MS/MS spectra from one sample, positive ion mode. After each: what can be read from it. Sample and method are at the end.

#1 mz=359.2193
(52.0134, 22)
(58.9641, 23)
(74.0880, 29)
(83.9033, 27)
(93.0699, 32) C7H9+
(95.0858, 51) C7H11+
(97.1010, 34) C7H13+
(107.0852, 37) C8H11+
(118.0639, 31)
(119.0465, 204) C6H8NaO+
(150.0651, 44)
(181.9317, 29)
(253.1941, 75) C19H25+
(292.9508, 37)
(299.1980, 43) C18H28NaO2+ loss of C2H4O2
(308.3037, 39)
(313.1766, 32) C18H26NaO3+ loss of C2H6O
(317.2102, 167) C20H29O3+ loss of H3NaO
(318.2154, 67)
(359.2191, 1000) C20H32NaO4+ (precursor)
Identity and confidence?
Best ion formula, uncertain: C20H32NaO4+. (p = 0.85). Retention time: 371 s.

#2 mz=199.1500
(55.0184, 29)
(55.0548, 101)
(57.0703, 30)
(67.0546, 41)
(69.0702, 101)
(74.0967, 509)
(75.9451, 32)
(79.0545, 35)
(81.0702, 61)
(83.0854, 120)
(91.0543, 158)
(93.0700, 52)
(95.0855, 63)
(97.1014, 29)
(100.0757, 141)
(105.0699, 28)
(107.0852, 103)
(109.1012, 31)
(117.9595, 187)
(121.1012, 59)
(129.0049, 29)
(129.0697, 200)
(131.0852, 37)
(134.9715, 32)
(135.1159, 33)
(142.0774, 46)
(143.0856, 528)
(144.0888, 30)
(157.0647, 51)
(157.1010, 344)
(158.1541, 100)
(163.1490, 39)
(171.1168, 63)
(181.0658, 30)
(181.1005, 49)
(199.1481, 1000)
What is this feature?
Low-mass fragments fit 171.1168 C13H15+, 143.0856 C11H11+, 121.1012 C9H13+, 109.1012 C8H13+, 105.0699 C8H9+, 97.1014 C7H13+, 95.0855 C7H11+, 93.0700 C7H9+, 91.0543 C7H7+, 83.0854 C6H11+, 81.0702 C6H9+, 79.0545 C6H7+, 69.0702 C5H9+, 67.0546 C5H7+, 57.0703 C4H9+, 55.0548 C4H7+. Often a marker: 91.0543 (benzyl or tropylium); isomers are possible. No confident formula. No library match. Retention time: 350 s.

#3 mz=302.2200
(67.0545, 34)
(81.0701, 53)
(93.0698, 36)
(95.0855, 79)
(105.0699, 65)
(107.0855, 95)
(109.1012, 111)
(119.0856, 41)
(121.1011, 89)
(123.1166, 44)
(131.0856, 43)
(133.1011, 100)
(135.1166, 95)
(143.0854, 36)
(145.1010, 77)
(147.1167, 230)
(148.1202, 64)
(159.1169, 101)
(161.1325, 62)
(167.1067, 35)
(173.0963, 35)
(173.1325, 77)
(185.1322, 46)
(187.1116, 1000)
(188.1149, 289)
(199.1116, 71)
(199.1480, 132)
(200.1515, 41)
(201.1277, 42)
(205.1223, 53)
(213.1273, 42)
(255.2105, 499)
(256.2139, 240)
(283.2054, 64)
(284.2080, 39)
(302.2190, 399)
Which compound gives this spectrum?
Best ion formula, uncertain: C20H29O2+. The selected precursor is its M+1 isotope peak. (p = 0.51). Retention time: 371 s.

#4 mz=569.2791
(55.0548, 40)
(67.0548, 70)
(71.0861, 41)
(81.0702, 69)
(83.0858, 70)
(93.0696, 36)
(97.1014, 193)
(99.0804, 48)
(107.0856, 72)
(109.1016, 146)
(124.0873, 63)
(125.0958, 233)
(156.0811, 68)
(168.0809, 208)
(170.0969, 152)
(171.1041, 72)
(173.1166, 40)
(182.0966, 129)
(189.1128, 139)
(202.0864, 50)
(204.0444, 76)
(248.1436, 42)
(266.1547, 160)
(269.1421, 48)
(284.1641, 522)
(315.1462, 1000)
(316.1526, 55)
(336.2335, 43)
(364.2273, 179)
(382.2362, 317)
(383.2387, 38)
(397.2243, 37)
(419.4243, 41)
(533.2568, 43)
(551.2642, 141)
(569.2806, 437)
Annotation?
Low-mass fragments fit 170.0969 C12H12N+, 156.0811 C11H10N+, 125.0958 C8H13O+, 124.0873 C6H10N3+, 109.1016 C8H13+, 107.0856 C8H11+, 97.1014 C7H13+, 83.0858 C6H11+, 81.0702 C6H9+, 67.0548 C5H7+. No confident formula. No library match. Retention time: 357 s.

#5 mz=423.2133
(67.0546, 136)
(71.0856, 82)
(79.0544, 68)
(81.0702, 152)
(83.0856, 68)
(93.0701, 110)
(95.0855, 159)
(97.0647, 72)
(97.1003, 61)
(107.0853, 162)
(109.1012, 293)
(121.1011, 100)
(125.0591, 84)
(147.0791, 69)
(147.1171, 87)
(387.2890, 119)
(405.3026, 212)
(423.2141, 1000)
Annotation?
Low-mass fragments fit 147.1171 C11H15+, 121.1011 C9H13+, 109.1012 C8H13+, 107.0853 C8H11+, 97.0647 C6H9O+, 95.0855 C7H11+, 93.0701 C7H9+, 83.0856 C6H11+, 81.0702 C6H9+, 79.0544 C6H7+, 71.0856 C5H11+, 67.0546 C5H7+. No confident formula. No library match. Retention time: 376 s.

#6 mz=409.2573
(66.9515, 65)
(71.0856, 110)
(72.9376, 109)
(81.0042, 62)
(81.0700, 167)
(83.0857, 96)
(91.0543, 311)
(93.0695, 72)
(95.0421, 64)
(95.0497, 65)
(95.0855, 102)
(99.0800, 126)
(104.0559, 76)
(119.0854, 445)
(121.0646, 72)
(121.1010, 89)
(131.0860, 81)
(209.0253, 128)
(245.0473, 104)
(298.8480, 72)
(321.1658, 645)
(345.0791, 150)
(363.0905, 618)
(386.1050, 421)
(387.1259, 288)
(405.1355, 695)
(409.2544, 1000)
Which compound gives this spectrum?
Low-mass fragments fit 131.0860 C10H11+, 121.1010 C9H13+, 121.0646 C8H9O+, 119.0854 C9H11+, 95.0855 C7H11+, 95.0497 C6H7O+, 93.0695 C7H9+, 91.0543 C7H7+, 83.0857 C6H11+, 81.0700 C6H9+, 71.0856 C5H11+. Often a marker: 91.0543 (benzyl or tropylium); isomers are possible. No confident formula. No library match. Retention time: 364 s.

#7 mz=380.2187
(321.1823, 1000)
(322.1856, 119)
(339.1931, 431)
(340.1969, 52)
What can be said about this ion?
No confident formula. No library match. Retention time: 355 s.

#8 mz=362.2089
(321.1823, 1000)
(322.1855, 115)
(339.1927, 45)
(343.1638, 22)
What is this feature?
Candidate ion formulas, none certain: C17H33NO5P+ (55% of fragment height). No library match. Retention time: 355 s.

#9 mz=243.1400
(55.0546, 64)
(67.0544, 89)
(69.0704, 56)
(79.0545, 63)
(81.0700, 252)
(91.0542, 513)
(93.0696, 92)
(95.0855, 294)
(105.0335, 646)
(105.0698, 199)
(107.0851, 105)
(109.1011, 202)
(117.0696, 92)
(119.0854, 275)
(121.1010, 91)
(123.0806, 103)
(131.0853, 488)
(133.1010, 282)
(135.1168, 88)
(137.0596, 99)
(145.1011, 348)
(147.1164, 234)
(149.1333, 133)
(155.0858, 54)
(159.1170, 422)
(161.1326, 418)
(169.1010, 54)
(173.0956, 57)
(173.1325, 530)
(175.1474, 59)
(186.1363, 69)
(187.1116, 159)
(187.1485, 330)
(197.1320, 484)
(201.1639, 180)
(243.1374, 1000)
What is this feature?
Low-mass fragments fit 161.1326 C12H17+, 159.1170 C12H15+, 155.0858 C12H11+, 135.1168 C10H15+, 123.0806 C8H11O+, 121.1010 C9H13+, 109.1011 C8H13+, 107.0851 C8H11+, 95.0855 C7H11+, 93.0696 C7H9+, 81.0700 C6H9+, 79.0545 C6H7+, 69.0704 C5H9+, 67.0544 C5H7+, 55.0546 C4H7+. No confident formula. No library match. Retention time: 369 s.

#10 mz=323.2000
(55.0547, 199) C4H7+
(57.0704, 462) C4H9+
(67.0546, 473) C5H7+
(69.0702, 322) C5H9+
(71.0856, 131) C5H11+
(79.0543, 279) C6H7+
(81.0700, 525) C6H9+
(83.0492, 127) C5H7O+
(83.0856, 233) C6H11+
(91.0543, 228) C7H7+
(93.0700, 557) C7H9+
(95.0491, 234) C6H7O+
(95.0855, 909) C7H11+
(97.0648, 113) C6H9O+
(97.1009, 111) C7H13+
(99.0802, 113) C6H11O+
(105.0697, 239) C8H9+
(107.0855, 324) C8H11+
(109.1011, 619) C8H13+
(117.0703, 89) C9H9+
(119.0855, 243) C9H11+
(121.1011, 350) C9H13+
(123.1169, 109) C9H15+
(127.1114, 97) C8H15O+
(133.1011, 230) C10H13+
(135.1164, 102) C10H15+
(137.0962, 122) C9H13O+
(145.1006, 80) C11H13+
(147.1171, 94) C11H15+
(149.1321, 86) C11H17+
(151.1124, 81) C10H15O+
(179.1426, 360) C12H19O+
(305.1760, 94)
(305.2117, 92)
(305.2472, 1000)
(306.2527, 80)
Best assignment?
Best ion formula, uncertain: C22H27O2+. (p = 0.86). Retention time: 373 s.

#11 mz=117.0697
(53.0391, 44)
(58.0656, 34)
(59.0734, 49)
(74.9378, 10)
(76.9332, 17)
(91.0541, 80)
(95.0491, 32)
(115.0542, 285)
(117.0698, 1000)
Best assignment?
Composition C9H9+; not identified further. Retention time: 365 s.

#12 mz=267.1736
(55.0183, 165) C3H3O+
(55.0546, 48) C4H7+
(57.0703, 70) C4H9+
(67.0546, 194) C5H7+
(69.0701, 216) C5H9+
(71.0858, 54) C5H11+
(81.0701, 445) C6H9+
(83.0857, 58) C6H11+
(91.0540, 133) C7H7+
(93.0697, 61) C7H9+
(95.0854, 612) C7H11+
(96.0885, 54)
(98.9841, 687)
(105.0695, 128) C8H9+
(107.0854, 54) C8H11+
(109.1009, 170) C8H13+
(119.0854, 63) C9H11+
(121.1012, 58) C9H13+
(123.1169, 54) C9H15+
(133.1012, 69) C10H13+
(147.1170, 58) C11H15+
(155.0852, 180) C12H11+
(169.1015, 76) C13H13+ loss of C6H10O
(183.0809, 48) C13H11O+ loss of C6H12
(183.1163, 74) C14H15+ loss of C5H8O
(185.0966, 75) C13H13O+ loss of C6H10
(197.0954, 64) C14H13O+ loss of C5H10
(197.1324, 148) C15H17+ loss of C4H6O
(207.1166, 293) C16H15+ loss of C3H8O
(211.1112, 190) C15H15O+ loss of C4H8
(224.1192, 57)
(225.1275, 739) C16H17O+ loss of C3H6
(225.1623, 107)
(239.1789, 136) C18H23+ loss of CO
(249.1631, 67) C19H21+ loss of H2O
(267.1744, 1000) C19H23O+ (precursor)
What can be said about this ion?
Best ion formula, uncertain: C19H23O+. (p = 0.59). Retention time: 374 s.

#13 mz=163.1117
(67.0545, 94) C5H7+ loss of C6H8O
(69.0702, 32) C5H9+ loss of C6H6O
(72.9374, 114)
(79.0544, 234) C6H7+ loss of C5H8O
(81.0700, 130) C6H9+ loss of C5H6O
(82.0140, 43)
(90.9478, 40)
(91.0541, 122) C7H7+ loss of C4H8O
(93.0698, 342) C7H9+ loss of C4H6O
(95.0491, 25) C6H7O+ loss of C5H8
(95.0855, 129) C7H11+ loss of C4H4O
(100.0243, 441)
(103.0540, 26) C8H7+ loss of C3H8O
(105.0699, 83) C8H9+ loss of C3H6O
(107.0491, 246) C7H7O+ loss of C4H8
(107.0855, 236) C8H11+ loss of C3H4O
(113.9637, 380)
(116.9661, 25)
(117.0699, 40) C9H9+ loss of C2H6O
(118.0347, 136)
(119.0853, 77) C9H11+ loss of C2H4O
(120.0891, 27)
(121.0648, 114) C8H9O+ loss of C3H6
(121.1010, 204) C9H13+ loss of C2H2O
(122.0714, 28)
(123.0788, 24)
(123.0917, 31)
(131.0491, 81)
(131.9743, 175)
(135.0802, 88) C9H11O+ loss of C2H4
(135.1167, 131) C10H15+ loss of CO
(139.9819, 91)
(140.0294, 45)
(140.9725, 39)
(145.1010, 133) C11H13+ loss of H2O
(163.1115, 1000) C11H15O+ (precursor)
Annotation?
Composition C11H15O+; not identified further. (p = 1.00). Retention time: 373 s.

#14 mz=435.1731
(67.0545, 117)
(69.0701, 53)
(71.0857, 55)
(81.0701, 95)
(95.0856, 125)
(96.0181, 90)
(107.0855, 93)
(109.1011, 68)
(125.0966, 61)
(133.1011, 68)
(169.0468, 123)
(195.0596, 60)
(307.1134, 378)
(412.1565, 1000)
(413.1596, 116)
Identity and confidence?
Low-mass fragments fit 133.1011 C10H13+, 125.0966 C8H13O+, 109.1011 C8H13+, 107.0855 C8H11+, 95.0856 C7H11+, 81.0701 C6H9+, 71.0857 C5H11+, 69.0701 C5H9+, 67.0545 C5H7+. No confident formula. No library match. Retention time: 356 s.

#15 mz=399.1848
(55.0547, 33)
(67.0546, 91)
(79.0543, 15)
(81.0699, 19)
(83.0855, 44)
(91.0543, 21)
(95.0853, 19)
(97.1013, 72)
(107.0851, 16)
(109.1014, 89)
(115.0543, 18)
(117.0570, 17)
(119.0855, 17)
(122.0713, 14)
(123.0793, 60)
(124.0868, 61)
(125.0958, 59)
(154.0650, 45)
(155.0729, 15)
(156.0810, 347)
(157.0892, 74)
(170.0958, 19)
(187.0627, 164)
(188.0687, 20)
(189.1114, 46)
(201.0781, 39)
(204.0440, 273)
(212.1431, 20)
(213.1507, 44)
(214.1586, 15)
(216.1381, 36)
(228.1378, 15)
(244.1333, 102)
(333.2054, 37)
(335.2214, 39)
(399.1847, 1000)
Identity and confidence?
Low-mass fragments fit 170.0958 C12H12N+, 156.0810 C11H10N+, 125.0958 C8H13O+, 124.0868 C6H10N3+, 115.0543 C9H7+, 109.1014 C8H13+, 97.1013 C7H13+, 95.0853 C7H11+, 91.0543 C7H7+, 83.0855 C6H11+, 81.0699 C6H9+, 67.0546 C5H7+, 55.0547 C4H7+. Candidate ion formulas, none certain: C21H27N4O2S+ (89% of fragment height). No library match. Retention time: 369 s.

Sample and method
Source given for the study: C57BL/6N
MS platform: Q Exactive
Preparation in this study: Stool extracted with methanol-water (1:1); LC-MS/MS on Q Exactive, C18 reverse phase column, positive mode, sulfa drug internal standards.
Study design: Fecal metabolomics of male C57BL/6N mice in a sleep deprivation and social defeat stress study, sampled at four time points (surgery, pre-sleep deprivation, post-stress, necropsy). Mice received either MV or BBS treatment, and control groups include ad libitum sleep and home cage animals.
Sample metadata: time: surgery; latitude and longitude as deposited: 42.06 N, 87.67 W; extract: methanol-water (1:1); material: rodent bedding; method: C18 reverse phase, positive mode, Q Exactive
Dataset: ONR Primary - Stool
